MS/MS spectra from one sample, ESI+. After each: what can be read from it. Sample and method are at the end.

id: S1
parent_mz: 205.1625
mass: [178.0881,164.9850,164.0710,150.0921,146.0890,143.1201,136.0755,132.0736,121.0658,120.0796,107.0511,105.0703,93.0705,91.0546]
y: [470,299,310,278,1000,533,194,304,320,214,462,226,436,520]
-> Neutral losses: C3H9N to 146.0890. No formula scored well. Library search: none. RT = 24.1 min Collision energy 15.

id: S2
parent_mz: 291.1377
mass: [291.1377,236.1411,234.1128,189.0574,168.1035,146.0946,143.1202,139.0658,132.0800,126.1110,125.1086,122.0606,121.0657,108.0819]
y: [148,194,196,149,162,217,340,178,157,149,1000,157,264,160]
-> Fragments with one fitting formula: 125.1086 C7H13N2+, 108.0819 C7H10N+. No formula scored well. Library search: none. RT = 24.1 min Collision energy 15.

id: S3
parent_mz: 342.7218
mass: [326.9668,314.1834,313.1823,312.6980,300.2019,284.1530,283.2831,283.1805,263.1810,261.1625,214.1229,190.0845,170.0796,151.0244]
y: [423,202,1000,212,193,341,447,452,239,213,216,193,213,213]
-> No formula scored well. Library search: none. The spectrum may be mixed. RT = 24.1 min Collision energy 15.

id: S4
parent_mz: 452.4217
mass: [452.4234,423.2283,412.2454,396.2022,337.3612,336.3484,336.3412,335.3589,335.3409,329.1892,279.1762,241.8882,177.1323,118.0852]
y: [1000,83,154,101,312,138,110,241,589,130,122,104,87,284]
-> Fragments with one fitting formula: 118.0852 C5H12NO2+. No formula scored well. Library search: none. RT = 24.1 min Collision energy 15.

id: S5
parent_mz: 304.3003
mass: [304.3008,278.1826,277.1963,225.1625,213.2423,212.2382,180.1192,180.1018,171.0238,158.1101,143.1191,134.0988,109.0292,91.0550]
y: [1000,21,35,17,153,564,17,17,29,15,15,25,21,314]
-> [M]+ of C21H38N; a weak lead is Benzododecinium, CCCCCCCCCCCC[N+](C)(C)Cc1ccccc1 or something close to it. Likely class: Benzene and substituted derivatives. Confidence 0.62. RT = 24.2 min Collision energy 15.
Candidates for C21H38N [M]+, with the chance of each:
Benzododecinium, CCCCCCCCCCCC[N+](C)(C)Cc1ccccc1: 62%
something else: 38%
Peak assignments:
m/z 91.0550 C7H7+
m/z 212.2382 C14H30N+ (C7H8 lost)
m/z 304.3008 C21H38N+ (precursor)

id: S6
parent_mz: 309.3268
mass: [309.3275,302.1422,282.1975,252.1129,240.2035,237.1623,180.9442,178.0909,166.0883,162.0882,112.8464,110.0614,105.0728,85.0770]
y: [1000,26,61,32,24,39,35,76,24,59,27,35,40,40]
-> Fragments with one fitting formula: 85.0770 C4H9N2+. No formula scored well. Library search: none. RT = 24.2 min Collision energy 15.

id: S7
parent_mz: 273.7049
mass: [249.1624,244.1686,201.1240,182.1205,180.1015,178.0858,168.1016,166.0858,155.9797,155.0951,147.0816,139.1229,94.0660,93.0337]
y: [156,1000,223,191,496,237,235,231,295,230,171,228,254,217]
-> No formula scored well. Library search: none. RT = 24.2 min Collision energy 15.

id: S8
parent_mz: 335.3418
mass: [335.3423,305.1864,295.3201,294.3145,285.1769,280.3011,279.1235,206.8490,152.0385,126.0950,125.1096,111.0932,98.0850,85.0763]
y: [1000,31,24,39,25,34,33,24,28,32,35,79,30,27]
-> Fragments with one fitting formula: 85.0763 C4H9N2+. No formula scored well. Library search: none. RT = 24.2 min Collision energy 15.

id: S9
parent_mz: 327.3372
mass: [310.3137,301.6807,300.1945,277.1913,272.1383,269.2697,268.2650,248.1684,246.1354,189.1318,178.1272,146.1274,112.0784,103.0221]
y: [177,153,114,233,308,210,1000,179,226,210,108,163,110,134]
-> Neutral losses: C3H9N to 268.2650. No formula scored well. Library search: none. RT = 24.2 min Collision energy 15.

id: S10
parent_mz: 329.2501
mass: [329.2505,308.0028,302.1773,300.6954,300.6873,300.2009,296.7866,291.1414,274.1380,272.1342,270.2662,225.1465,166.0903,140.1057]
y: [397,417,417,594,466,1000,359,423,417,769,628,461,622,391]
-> No formula scored well. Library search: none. The spectrum may be mixed. RT = 24.2 min Collision energy 15.

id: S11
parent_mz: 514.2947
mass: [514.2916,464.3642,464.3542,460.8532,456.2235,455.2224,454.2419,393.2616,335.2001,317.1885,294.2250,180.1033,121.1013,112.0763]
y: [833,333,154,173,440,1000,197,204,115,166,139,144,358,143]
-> Neutral losses: C3H9N to 455.2224. Fragments with one fitting formula: 121.1013 C9H13+. Ranked ion formulas (unconfirmed): C26H45NO7P+ (score 0.10, explains 73%). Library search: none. RT = 24.2 min Collision energy 15.

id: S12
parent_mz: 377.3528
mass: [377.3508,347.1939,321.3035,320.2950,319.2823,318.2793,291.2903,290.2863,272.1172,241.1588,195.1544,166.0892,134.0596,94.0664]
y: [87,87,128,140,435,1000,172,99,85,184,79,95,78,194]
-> Neutral losses: C3H9N to 318.2793. Fragments with one fitting formula: 94.0664 C6H8N+. No formula scored well. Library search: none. RT = 24.3 min Collision energy 15.

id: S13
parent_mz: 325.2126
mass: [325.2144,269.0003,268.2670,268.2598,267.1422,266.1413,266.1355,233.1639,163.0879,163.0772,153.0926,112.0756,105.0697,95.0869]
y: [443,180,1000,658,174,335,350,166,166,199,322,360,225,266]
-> Neutral losses: C3H9N to 266.1413. Fragments with one fitting formula: 95.0869 C7H11+. No formula scored well. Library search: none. The spectrum may be mixed. RT = 24.3 min Collision energy 15.

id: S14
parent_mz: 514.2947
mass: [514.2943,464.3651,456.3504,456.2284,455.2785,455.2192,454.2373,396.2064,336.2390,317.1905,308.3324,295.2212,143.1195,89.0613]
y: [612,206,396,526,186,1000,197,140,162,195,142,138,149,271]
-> Neutral losses: C3H9N to 455.2192. No formula scored well. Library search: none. RT = 24.3 min Collision energy 15.

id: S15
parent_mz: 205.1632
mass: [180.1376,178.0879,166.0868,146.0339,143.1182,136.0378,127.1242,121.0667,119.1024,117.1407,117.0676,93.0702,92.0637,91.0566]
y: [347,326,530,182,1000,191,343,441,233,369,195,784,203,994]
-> No formula scored well. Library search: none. RT = 24.3 min Collision energy 15.

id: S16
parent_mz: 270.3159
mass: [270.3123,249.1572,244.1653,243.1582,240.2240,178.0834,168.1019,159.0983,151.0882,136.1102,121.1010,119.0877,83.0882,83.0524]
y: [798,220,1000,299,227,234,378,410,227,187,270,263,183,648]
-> No formula scored well. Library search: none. The spectrum may be mixed. RT = 24.3 min Collision energy 15.

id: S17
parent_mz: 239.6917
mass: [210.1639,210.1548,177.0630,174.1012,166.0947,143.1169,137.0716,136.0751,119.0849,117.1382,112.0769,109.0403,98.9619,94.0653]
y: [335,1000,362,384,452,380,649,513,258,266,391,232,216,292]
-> No formula scored well. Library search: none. RT = 24.3 min Collision energy 15.

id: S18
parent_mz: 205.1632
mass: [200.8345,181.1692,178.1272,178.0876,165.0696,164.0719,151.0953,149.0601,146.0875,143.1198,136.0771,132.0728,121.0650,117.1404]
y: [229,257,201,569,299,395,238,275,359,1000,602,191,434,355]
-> No formula scored well. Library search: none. RT = 24.3 min Collision energy 15.

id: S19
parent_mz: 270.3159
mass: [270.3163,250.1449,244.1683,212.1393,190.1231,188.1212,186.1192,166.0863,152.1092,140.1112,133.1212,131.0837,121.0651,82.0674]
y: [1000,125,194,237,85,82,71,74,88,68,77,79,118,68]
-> No formula scored well. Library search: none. The spectrum may be mixed. RT = 24.3 min Collision energy 15.

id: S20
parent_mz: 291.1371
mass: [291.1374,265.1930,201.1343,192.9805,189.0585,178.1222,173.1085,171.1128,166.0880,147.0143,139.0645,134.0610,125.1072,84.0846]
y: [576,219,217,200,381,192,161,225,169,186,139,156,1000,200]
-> Ranked ion formulas (unconfirmed): C12H23N2O4S+ (score 0.18, explains 76%). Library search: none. RT = 24.3 min Collision energy 15.

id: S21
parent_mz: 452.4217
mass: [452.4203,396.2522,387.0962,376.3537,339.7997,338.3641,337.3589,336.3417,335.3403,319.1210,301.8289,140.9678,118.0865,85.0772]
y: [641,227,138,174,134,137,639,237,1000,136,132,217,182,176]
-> Fragments with one fitting formula: 118.0865 C5H12NO2+, 85.0772 C4H9N2+. No formula scored well. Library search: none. RT = 24.3 min Collision energy 15.

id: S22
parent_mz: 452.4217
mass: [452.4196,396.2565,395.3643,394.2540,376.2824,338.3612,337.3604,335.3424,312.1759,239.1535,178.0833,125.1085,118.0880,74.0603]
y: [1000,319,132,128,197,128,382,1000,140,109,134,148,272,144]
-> Fragments with one fitting formula: 125.1085 C7H13N2+, 74.0603 C3H8NO+. No formula scored well. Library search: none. RT = 24.3 min Collision energy 15.

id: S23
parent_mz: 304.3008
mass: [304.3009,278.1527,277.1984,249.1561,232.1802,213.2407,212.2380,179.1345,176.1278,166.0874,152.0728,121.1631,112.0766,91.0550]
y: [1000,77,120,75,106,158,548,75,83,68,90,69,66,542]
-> [M]+ of C21H38N; a weak lead is Benzododecinium, CCCCCCCCCCCC[N+](C)(C)Cc1ccccc1 or something close to it. RT = 24.3 min Collision energy 15.

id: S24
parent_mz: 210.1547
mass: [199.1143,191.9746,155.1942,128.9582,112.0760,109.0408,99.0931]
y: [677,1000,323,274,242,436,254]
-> Reads as multiply charged ion. Another ion of the same compound would help confirm this. Confidence 0.90. RT = 24.3 min Collision energy 15.

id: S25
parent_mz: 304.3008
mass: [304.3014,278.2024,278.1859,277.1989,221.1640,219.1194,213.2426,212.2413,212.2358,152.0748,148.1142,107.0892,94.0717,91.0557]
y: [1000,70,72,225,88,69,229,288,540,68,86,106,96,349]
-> [M]+ of C21H38N; a weak lead is Benzododecinium, CCCCCCCCCCCC[N+](C)(C)Cc1ccccc1 or something close to it. RT = 24.3 min Collision energy 15.

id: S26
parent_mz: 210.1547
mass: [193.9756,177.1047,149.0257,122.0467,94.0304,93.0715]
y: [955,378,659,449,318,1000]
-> Reads as multiply charged ion. Another ion of the same compound would help confirm this. Confidence 0.90. RT = 24.4 min Collision energy 15.

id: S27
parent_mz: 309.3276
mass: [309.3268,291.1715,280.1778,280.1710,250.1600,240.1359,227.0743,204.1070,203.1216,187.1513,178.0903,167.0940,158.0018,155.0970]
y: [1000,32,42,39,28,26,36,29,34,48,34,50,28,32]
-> No formula scored well. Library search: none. RT = 24.4 min Collision energy 15.

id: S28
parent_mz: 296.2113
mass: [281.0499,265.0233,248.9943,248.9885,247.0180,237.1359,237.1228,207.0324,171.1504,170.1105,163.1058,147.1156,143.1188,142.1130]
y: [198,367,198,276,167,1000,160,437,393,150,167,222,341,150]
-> Reads as multiply charged ion. Another ion of the same compound would help confirm this. Confidence 0.90. The spectrum may be mixed. RT = 24.4 min Collision energy 15.

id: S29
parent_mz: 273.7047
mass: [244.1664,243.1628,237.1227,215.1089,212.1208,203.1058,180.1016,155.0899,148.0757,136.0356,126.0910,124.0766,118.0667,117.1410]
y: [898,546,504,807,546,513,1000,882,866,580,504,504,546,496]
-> Reads as multiply charged ion. Another ion of the same compound would help confirm this. Confidence 0.90. RT = 24.4 min Collision energy 15.

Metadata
Acquired on: Waters SYNAPT G2-S
